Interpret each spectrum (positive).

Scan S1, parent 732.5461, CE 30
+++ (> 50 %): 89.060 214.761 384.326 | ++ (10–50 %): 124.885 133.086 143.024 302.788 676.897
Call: Best ion formula, uncertain: C36H78NO13+. Some main peaks are unassigned, so the spectrum may be mixed. It comes off at 5.6 min.

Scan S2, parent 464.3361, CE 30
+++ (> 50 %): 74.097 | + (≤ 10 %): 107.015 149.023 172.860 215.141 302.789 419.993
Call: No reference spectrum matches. Ranked ion formulas (unconfirmed): C27H46NO5+ 0.68. If right, neutral C27H45NO5, [M+H]+. Under C27H46NO5+: fragments: 149.023 C8H5O3+, 74.097 C4H12N+. The spectrum may be mixed. It comes off at 5.7 min.

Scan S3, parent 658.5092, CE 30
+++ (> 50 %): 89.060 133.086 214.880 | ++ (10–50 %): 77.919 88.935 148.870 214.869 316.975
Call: Best ion formula, uncertain: C33H72NO11+. Some main peaks are unassigned, so the spectrum may be mixed. It comes off at 5.7 min.

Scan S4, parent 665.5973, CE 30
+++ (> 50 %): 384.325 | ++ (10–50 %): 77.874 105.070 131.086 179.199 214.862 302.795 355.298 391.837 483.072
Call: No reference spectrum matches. Formula: undetermined. It comes off at 5.7 min.

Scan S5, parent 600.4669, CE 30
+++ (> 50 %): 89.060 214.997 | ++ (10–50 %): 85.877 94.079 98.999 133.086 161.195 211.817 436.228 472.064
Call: Composition C30H66NO10+; not identified further. Some main peaks are unassigned, so the spectrum may be mixed. It comes off at 5.7 min.

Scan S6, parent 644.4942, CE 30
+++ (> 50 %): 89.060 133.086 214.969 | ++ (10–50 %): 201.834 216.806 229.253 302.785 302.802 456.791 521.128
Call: Best ion formula, uncertain: C32H70NO11+. A better scan would help confirm this. It comes off at 5.7 min.

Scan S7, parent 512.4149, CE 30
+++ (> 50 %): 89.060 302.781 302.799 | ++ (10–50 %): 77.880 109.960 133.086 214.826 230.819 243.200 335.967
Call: Best ion formula, uncertain: C26H58NO8+. Some main peaks are unassigned, so the spectrum may be mixed. It comes off at 5.7 min.

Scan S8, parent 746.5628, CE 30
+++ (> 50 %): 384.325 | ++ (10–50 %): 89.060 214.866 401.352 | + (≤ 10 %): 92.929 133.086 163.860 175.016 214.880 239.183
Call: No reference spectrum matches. Formula: undetermined. The spectrum may be mixed. It comes off at 5.8 min.

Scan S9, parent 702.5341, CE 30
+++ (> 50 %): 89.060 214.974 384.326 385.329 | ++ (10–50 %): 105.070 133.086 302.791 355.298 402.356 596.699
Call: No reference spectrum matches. Formula: undetermined. The spectrum may be mixed. It comes off at 5.8 min.

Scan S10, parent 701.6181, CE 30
+++ (> 50 %): 384.325 | ++ (10–50 %): 302.792 355.299 401.351 | + (≤ 10 %): 131.085 [C10H11+] 258.322 268.941 356.945 367.297 [C21H39N2O3+] 697.492
Call: Best ion formula, uncertain: C44H81N2O4+. Estimated probability 0.67. It comes off at 5.8 min.
Ranked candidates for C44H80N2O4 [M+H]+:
- CCCCCCC(O)CCCCCCCCCCC(=O)NCc1cccc(CNC(=O)CCCCCCCCCCC(O)CCCCCC)c1 31%
- other 69%

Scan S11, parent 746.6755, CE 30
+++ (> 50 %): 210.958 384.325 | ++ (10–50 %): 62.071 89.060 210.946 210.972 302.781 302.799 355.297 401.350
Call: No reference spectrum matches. Formula: undetermined. It comes off at 5.8 min.

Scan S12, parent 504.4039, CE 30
+++ (> 50 %): 114.128 [C7H16N+] 302.795 | ++ (10–50 %): 197.896 402.474
Call: Best ion formula, uncertain: C31H54NO4+. Estimated probability 0.86. It comes off at 5.8 min.

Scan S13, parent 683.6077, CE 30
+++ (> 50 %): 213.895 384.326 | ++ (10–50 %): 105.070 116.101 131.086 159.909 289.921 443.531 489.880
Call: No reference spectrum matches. Formula: undetermined. It comes off at 5.8 min.

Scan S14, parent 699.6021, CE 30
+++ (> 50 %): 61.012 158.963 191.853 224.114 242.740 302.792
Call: Likely inorganic or metal-containing ion. Estimated probability 0.65. It comes off at 5.8 min.

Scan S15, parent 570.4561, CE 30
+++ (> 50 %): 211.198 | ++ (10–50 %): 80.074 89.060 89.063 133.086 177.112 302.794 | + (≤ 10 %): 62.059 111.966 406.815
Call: Best ion formula, uncertain: C29H64NO9+. This spectrum alone may not be enough to confirm it. Some main peaks are unassigned, so the spectrum may be mixed. It comes off at 5.8 min.

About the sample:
Instrument: Thermo Q Exactive HF-X Orbitrap
Preparation in this study: Cells treated 24 h, MTBE/methanol lipid extraction with SPLASH LIPIDOMIX internal standard; reversed phase C30 LC, Q Exactive HF-X, polarity switching, MS 200-1400 m/z.
Sample: method: data-dependent MS2, positive mode; run type: pooled QC; material: Hep3B Cells; chromatography: Reversed phase; Thermo Accucore C30 (150 x 2.1mm,2.6um)
Project: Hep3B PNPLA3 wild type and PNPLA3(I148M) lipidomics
